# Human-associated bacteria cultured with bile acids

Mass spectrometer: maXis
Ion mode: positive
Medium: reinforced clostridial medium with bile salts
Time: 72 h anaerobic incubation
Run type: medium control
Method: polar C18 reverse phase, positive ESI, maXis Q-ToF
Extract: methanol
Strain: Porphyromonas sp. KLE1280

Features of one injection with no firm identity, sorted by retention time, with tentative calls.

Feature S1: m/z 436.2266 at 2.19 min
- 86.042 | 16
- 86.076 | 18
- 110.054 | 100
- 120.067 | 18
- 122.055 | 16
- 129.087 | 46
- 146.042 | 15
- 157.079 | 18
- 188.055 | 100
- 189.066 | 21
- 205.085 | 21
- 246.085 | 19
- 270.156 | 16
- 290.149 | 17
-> Ion formula probably C22H34N3O4S+.

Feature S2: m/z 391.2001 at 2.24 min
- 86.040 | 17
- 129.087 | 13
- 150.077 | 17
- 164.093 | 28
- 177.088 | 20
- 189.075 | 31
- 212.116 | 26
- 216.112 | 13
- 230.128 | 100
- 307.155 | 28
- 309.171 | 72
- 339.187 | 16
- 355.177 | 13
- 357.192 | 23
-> Formula: undetermined. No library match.

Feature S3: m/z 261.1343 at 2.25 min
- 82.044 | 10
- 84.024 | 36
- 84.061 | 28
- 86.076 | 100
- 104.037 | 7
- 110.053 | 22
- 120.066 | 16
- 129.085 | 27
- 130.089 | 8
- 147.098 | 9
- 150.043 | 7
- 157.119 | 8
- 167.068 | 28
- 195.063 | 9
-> Formula: undetermined. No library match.
